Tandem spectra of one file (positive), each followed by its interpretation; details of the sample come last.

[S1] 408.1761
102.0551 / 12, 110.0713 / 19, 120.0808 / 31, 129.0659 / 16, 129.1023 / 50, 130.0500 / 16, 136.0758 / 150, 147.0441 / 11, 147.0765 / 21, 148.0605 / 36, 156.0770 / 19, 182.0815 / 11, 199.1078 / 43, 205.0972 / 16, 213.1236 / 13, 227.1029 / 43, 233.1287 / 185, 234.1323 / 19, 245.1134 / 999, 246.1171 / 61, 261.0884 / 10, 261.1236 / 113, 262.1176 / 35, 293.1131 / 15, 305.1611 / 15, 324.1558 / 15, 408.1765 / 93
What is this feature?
[M+H]+ of C19H25N3O7; probably Tyr-Pro-Glu, NC(Cc1ccc(O)cc1)C(=O)N1CCCC1C(=O)NC(CCC(=O)O)C(=O)O or a near isomer. Retention 40 s.
Chance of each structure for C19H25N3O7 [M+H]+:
  75% Tyr-Pro-Glu, NC(Cc1ccc(O)cc1)C(=O)N1CCCC1C(=O)NC(CCC(=O)O)C(=O)O
  25% not listed
Peak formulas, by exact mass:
  408.1765: C19H26N3O7+ precursor
  261.1236: C14H17N2O3+
  245.1134: C10H17N2O5+
  233.1287: C13H17N2O2+
  227.1029: C10H15N2O4+
  199.1078: C9H15N2O3+
  136.0758: C8H10NO+

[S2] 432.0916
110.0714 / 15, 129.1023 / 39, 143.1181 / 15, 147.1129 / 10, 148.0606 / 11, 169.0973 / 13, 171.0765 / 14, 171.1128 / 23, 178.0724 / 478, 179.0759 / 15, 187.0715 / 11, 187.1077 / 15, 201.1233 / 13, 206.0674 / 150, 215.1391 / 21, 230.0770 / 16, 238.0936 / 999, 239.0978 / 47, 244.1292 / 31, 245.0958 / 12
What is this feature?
Best ion formula, uncertain: C14H19N5O9P+. Retention 39 s.
Chance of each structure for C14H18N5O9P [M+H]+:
  12% COC(=O)C(C)Nc1nc2c(ncn2C2OC3COP(=O)(O)OC3C2O)c(=O)[nH]1 (in silico)
  88% not listed
Peak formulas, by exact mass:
  238.0936: C9H12N5O3+
  206.0674: C8H8N5O2+
  178.0724: C7H8N5O+

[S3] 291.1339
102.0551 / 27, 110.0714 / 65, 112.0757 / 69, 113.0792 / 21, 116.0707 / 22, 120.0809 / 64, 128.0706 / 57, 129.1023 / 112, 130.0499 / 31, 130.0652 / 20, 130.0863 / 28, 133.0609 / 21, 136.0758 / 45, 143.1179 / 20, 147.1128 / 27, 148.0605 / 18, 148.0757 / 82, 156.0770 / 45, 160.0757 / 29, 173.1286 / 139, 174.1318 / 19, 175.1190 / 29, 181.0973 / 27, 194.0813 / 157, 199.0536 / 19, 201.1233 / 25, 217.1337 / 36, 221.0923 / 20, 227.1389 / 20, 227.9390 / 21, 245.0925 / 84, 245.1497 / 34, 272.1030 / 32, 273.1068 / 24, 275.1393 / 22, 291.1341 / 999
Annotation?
C15H19N2O4+; most likely C15H18N2O4 as [M+H]+. No structure assigned. A better scan would help confirm this. Retention 38 s.
Chance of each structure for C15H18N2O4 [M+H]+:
  23% 2-(butanoylamino)-3-(5-hydroxy-1H-indol-3-yl)propanoic acid, CCCC(=O)NC(Cc1c[nH]c2ccc(O)cc12)C(=O)O
  77% not listed
Peak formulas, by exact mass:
  291.1341: C15H19N2O4+ precursor
  245.0925: C13H13N2O3+ (C2H6O lost)
  221.0923: C11H13N2O3+ (C4H6O lost)
  217.1337: C13H17N2O+ (C2H2O3 lost)
  194.0813: C10H12NO3+ (C5H7NO lost)
  181.0973: C9H13N2O2+
  160.0757: C10H10NO+
  148.0757: C9H10NO+
  148.0605: C5H10NO4+
  143.1179: C7H15N2O+
  136.0758: C8H10NO+
  133.0609: C4H9N2O3+
  130.0863: C6H12NO2+
  130.0652: C9H8N+
  130.0499: C5H8NO3+
  128.0706: C6H10NO2+
  116.0707: C5H10NO2+
  112.0757: C6H10NO+
  102.0551: C4H8NO2+

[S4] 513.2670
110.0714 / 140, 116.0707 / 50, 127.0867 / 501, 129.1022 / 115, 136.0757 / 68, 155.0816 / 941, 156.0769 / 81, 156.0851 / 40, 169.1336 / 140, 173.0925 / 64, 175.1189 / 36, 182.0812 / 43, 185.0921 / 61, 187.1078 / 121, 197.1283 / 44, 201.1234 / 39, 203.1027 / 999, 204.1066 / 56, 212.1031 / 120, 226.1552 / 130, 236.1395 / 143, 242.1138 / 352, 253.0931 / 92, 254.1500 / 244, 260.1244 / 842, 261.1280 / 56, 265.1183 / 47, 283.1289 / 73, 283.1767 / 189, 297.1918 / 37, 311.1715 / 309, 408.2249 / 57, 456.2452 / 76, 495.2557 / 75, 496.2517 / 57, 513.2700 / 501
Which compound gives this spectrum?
[M+H]+ of C22H36N6O8; probably CC(C)C(NC(=O)C1CCCN1C(=O)CN)C(=O)NCC(=O)N1CCCC1C(=O)NC(CO)C(=O)O or a near isomer. Class: Polypeptides. Retention 40 s.
Chance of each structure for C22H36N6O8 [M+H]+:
  70% CC(C)C(NC(=O)C1CCCN1C(=O)CN)C(=O)NCC(=O)N1CCCC1C(=O)NC(CO)C(=O)O
  30% not listed
Peak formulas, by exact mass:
  513.2700: C22H37N6O8+ precursor
  495.2557: C22H35N6O7+ (H2O lost)
  456.2452: C20H34N5O7+ (C2H3NO lost)
  408.2249: C19H30N5O5+
  283.1767: C13H23N4O3+
  283.1289: C13H19N2O5+
  265.1183: C13H17N2O4+
  260.1244: C10H18N3O5+
  254.1500: C12H20N3O3+
  253.0931: C10H13N4O4+
  242.1138: C10H16N3O4+
  236.1395: C12H18N3O2+
  226.1552: C11H20N3O2+
  212.1031: C9H14N3O3+
  203.1027: C8H15N2O4+
  197.1283: C10H17N2O2+
  187.1078: C8H15N2O3+
  185.0921: C8H13N2O3+
  182.0812: C9H12NO3+
  173.0925: C7H13N2O3+
  169.1336: C9H17N2O+
  156.0769: C6H10N3O2+
  155.0816: C7H11N2O2+
  136.0757: C8H10NO+
  127.0867: C6H11N2O+
  116.0707: C5H10NO2+
  110.0714: C5H8N3+

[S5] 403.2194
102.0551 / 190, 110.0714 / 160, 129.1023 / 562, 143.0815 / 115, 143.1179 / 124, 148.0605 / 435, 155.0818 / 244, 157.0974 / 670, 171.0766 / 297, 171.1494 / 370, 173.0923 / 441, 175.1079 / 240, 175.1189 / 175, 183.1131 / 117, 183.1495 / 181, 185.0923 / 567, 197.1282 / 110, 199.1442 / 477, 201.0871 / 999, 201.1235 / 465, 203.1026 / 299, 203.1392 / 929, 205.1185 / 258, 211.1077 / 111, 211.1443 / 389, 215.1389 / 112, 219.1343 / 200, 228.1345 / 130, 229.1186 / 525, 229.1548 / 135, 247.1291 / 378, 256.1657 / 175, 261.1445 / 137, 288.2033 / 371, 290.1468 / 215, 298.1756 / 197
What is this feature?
Best ion formula, uncertain: C17H31N4O7+. Retention 45 s.
Chance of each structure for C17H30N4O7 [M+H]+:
  10% CC(O)CN1C=CN(CC(=O)O)CCN(CC(=O)O)CCN(CC(=O)O)CC1
  7% CC(O)CN1CCN(CC(=O)O)C=CN(CC(=O)O)CCN(CC(=O)O)CC1
  5% CC(CO)N1CCN(CC(=O)O)C=CN(CC(=O)O)CCN(CC(=O)O)CC1 (in silico)
  3% CC(CO)N1C=CN(CC(=O)O)CCN(CC(=O)O)CCN(CC(=O)O)CC1 (in silico)
  75% not listed
Peak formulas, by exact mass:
  298.1756: C14H24N3O4+
  261.1445: C11H21N2O5+
  256.1657: C12H22N3O3+
  247.1291: C10H19N2O5+
  229.1548: C11H21N2O3+
  229.1186: C10H17N2O4+
  228.1345: C10H18N3O3+
  219.1343: C9H19N2O4+
  215.1389: C10H19N2O3+
  211.1443: C11H19N2O2+
  211.1077: C10H15N2O3+
  205.1185: C8H17N2O4+
  203.1392: C9H19N2O3+
  203.1026: C8H15N2O4+
  201.1235: C9H17N2O3+
  201.0871: C8H13N2O4+
  199.1442: C10H19N2O2+
  197.1282: C10H17N2O2+
  185.0923: C8H13N2O3+
  183.1495: C10H19N2O+
  183.1131: C9H15N2O2+
  175.1189: C6H15N4O2+
  175.1079: C7H15N2O3+
  173.0923: C7H13N2O3+
  171.1494: C9H19N2O+
  171.0766: C7H11N2O3+
  157.0974: C7H13N2O2+
  155.0818: C7H11N2O2+
  148.0605: C5H10NO4+
  143.1179: C7H15N2O+
  143.0815: C6H11N2O2+
  110.0714: C5H8N3+
  102.0551: C4H8NO2+

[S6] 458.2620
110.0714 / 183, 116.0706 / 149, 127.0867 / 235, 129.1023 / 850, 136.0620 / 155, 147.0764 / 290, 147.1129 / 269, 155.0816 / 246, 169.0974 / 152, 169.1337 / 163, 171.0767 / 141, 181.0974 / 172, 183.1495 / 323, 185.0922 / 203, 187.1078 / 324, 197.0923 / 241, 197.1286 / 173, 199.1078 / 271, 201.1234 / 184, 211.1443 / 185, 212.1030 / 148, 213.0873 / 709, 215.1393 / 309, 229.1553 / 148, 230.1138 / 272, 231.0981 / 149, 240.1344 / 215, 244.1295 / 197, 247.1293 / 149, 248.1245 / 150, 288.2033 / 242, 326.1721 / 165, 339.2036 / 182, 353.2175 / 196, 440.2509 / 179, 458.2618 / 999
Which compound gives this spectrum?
Best ion formula, uncertain: C20H36N5O7+. Retention 44 s.
Peak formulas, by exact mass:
  458.2618: C20H36N5O7+ precursor
  440.2509: C20H34N5O6+ (H2O lost)
  353.2175: C17H29N4O4+
  339.2036: C16H27N4O4+
  326.1721: C15H24N3O5+
  288.2033: C12H26N5O3+
  248.1245: C9H18N3O5+
  247.1293: C10H19N2O5+
  244.1295: C10H18N3O4+
  240.1344: C11H18N3O3+
  231.0981: C9H15N2O5+
  230.1138: C9H16N3O4+
  229.1553: C11H21N2O3+
  215.1393: C10H19N2O3+
  213.0873: C9H13N2O4+
  212.1030: C9H14N3O3+
  211.1443: C11H19N2O2+
  201.1234: C9H17N2O3+
  199.1078: C9H15N2O3+
  197.1286: C10H17N2O2+
  197.0923: C9H13N2O3+
  187.1078: C8H15N2O3+
  185.0922: C8H13N2O3+
  183.1495: C10H19N2O+
  181.0974: C9H13N2O2+
  171.0767: C7H11N2O3+
  169.1337: C9H17N2O+
  169.0974: C8H13N2O2+
  155.0816: C7H11N2O2+
  147.1129: C6H15N2O2+
  147.0764: C5H11N2O3+
  136.0620: C5H6N5+
  127.0867: C6H11N2O+
  116.0706: C5H10NO2+
  110.0714: C5H8N3+

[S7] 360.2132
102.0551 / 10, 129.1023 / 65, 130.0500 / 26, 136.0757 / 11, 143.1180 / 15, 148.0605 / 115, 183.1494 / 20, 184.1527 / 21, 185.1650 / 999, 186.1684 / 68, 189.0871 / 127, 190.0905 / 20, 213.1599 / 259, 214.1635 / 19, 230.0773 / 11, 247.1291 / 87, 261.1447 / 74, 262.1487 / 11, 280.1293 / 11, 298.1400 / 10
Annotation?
C16H30N3O6+; most likely C16H29N3O6 as [M+H]+. No structure assigned. Retention 37 s.
Chance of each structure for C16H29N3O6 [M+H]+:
  7% Leu-Val-Glu, CC(C)CC(N)C(=O)NC(C(=O)NC(CCC(=O)O)C(=O)O)C(C)C
  5% Ile-Val-Glu, CCC(C)C(N)C(=O)NC(C(=O)NC(CCC(=O)O)C(=O)O)C(C)C
  88% not listed
Peak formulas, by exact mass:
  261.1447: C11H21N2O5+ (C5H9NO lost)
  247.1291: C10H19N2O5+
  213.1599: C11H21N2O2+
  189.0871: C7H13N2O4+
  185.1650: C10H21N2O+
  148.0605: C5H10NO4+

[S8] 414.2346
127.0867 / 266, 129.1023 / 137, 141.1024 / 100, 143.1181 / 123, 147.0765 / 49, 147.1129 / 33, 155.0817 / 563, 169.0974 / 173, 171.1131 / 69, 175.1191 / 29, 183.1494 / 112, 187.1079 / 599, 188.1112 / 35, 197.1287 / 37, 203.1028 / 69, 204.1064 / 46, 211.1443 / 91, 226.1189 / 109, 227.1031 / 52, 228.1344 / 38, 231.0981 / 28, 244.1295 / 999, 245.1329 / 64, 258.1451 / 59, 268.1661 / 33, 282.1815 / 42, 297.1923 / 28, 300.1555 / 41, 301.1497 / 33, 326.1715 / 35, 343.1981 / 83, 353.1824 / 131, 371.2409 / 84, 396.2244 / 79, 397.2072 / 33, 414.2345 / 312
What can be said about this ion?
[M+H]+ of C18H31N5O6; probably CC(N)C(=O)NC(C(=O)NCC(=O)N1CCCC1C(=O)NC(C)C(=O)O)C(C)C or a near isomer. Retention 38 s.
Chance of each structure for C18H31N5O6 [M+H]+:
  70% CC(N)C(=O)NC(C(=O)NCC(=O)N1CCCC1C(=O)NC(C)C(=O)O)C(C)C
  30% not listed
Peak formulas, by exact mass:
  414.2345: C18H32N5O6+ precursor
  396.2244: C18H30N5O5+ (H2O lost)
  353.1824: C16H25N4O5+ (C2H7NO lost)
  343.1981: C15H27N4O5+ (C3H5NO lost)
  300.1555: C13H22N3O5+
  282.1815: C14H24N3O3+
  258.1451: C11H20N3O4+
  244.1295: C10H18N3O4+
  227.1031: C10H15N2O4+
  226.1189: C10H16N3O3+
  211.1443: C11H19N2O2+
  203.1028: C8H15N2O4+
  187.1079: C8H15N2O3+
  183.1494: C10H19N2O+
  171.1131: C8H15N2O2+
  169.0974: C8H13N2O2+
  155.0817: C7H11N2O2+
  147.0765: C5H11N2O3+
  143.1181: C7H15N2O+
  141.1024: C7H13N2O+
  127.0867: C6H11N2O+

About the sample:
Species: Pseudomonas sp. OV508
Instrument: Q Exactive
Study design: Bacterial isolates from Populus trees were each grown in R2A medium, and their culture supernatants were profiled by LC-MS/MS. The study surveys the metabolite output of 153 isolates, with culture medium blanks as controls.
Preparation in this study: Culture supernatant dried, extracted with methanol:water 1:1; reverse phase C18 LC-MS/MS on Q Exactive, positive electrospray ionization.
Extract: methanol-water (1:1)
Strain: Pseudomonas sp. OV508
Material: culture supernatant
Method: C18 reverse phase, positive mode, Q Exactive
Medium: R2A
Dataset: Populus trees 153 microbial isolates
